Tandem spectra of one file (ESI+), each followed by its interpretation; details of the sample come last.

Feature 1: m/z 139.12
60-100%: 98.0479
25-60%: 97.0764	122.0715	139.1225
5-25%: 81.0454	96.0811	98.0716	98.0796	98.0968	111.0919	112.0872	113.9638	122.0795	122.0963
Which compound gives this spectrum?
No confident formula. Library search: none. Observed at 9.9 min.

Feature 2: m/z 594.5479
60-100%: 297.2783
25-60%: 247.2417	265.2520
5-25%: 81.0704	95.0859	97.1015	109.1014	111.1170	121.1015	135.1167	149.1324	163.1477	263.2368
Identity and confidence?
By mass alone: 163.1477 C12H19+, 149.1324 C11H17+, 135.1167 C10H15+, 121.1015 C9H13+, 111.1170 C8H15+, 109.1014 C8H13+, 97.1015 C7H13+, 95.0859 C7H11+, 81.0704 C6H9+. No confident formula. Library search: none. Observed at 9.9 min.

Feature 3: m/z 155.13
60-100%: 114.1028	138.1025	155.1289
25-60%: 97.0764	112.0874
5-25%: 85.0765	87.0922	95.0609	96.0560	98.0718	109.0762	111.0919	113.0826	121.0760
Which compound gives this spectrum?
By mass alone: 138.1025 C7H12N3+, 111.0919 C6H11N2+, 109.0762 C6H9N2+, 97.0764 C5H9N2+, 95.0609 C5H7N2+, 87.0922 C4H11N2+, 85.0765 C4H9N2+. No confident formula. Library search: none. Observed at 9.9 min.

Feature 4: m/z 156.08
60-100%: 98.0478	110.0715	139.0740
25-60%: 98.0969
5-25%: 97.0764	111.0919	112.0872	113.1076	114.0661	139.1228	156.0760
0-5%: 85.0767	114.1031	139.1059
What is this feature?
No confident formula. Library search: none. Observed at 10.0 min.

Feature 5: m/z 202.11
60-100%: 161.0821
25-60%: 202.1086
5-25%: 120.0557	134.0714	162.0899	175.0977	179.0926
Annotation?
By mass alone: 161.0821 C8H9N4+, 134.0714 C7H8N3+, 120.0557 C6H6N3+. No confident formula. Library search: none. Observed at 10.0 min.

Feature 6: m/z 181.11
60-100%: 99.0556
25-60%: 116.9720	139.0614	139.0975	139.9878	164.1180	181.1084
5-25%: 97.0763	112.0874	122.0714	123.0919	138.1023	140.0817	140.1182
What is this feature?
By mass alone: 140.0817 C6H10N3O+, 139.0975 C6H11N4+, 139.0614 C5H7N4O+, 138.1023 C7H12N3+, 123.0919 C7H11N2+, 122.0714 C6H8N3+, 99.0556 C4H7N2O+, 97.0763 C5H9N2+. No confident formula. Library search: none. Observed at 10.0 min.

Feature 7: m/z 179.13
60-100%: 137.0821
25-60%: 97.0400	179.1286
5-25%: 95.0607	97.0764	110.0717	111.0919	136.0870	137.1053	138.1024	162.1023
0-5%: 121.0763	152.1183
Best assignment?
By mass alone: 162.1023 C9H12N3+, 138.1024 C7H12N3+, 137.0821 C6H9N4+, 136.0870 C7H10N3+, 111.0919 C6H11N2+, 97.0764 C5H9N2+, 95.0607 C5H7N2+. No confident formula. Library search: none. Observed at 10.0 min.

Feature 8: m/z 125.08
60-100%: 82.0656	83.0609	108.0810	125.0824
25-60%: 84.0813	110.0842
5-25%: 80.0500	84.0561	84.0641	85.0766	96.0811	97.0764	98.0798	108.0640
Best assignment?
No confident formula. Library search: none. Observed at 9.9 min.

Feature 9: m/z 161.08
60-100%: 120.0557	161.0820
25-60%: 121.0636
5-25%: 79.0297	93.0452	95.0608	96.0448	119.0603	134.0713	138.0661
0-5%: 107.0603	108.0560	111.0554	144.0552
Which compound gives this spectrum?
By mass alone: 107.0603 C6H7N2+, 96.0448 C5H6NO+, 95.0608 C5H7N2+, 93.0452 C5H5N2+, 79.0297 C4H3N2+. No confident formula. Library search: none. Observed at 10.0 min.

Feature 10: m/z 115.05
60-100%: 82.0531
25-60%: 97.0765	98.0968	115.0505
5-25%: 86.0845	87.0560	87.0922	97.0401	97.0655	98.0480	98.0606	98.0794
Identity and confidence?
By mass alone: 97.0401 C4H5N2O+, 87.0560 C3H7N2O+. No confident formula. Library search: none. Observed at 9.9 min.

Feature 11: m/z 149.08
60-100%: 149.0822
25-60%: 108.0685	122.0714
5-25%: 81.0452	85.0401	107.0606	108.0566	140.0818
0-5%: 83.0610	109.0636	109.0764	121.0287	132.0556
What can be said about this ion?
By mass alone: 83.0610 C4H7N2+, 81.0452 C4H5N2+. No confident formula. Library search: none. Observed at 9.9 min.

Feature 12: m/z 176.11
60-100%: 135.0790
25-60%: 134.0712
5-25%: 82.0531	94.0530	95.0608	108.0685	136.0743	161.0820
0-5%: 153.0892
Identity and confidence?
No confident formula. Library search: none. Observed at 9.9 min.

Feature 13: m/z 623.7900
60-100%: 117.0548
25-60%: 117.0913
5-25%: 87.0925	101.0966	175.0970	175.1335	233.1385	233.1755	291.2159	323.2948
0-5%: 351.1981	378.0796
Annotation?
By mass alone: 117.0913 C6H13O2+, 117.0548 C5H9O3+, 101.0966 C6H13O+, 87.0925 C4H11N2+. No confident formula. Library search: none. Observed at 10.0 min.

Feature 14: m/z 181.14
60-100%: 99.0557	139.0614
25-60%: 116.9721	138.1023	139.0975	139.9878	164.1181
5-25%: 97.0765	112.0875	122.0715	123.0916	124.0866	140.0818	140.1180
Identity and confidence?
No confident formula. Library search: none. Observed at 10.0 min.

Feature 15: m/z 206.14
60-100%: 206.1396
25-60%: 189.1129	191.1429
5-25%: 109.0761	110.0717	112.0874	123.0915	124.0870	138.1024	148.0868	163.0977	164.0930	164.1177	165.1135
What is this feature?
By mass alone: 165.1135 C8H13N4+, 164.1177 C9H14N3+, 164.0930 C7H10N5+, 148.0868 C8H10N3+, 138.1024 C7H12N3+, 124.0870 C6H10N3+, 123.0915 C7H11N2+, 109.0761 C6H9N2+. No confident formula. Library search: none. Observed at 10.0 min.

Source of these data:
Organism: Homo sapiens
Instrument: Q Exactive
Method: Q Exactive
Material: feces
Project: AMG SeedGrant
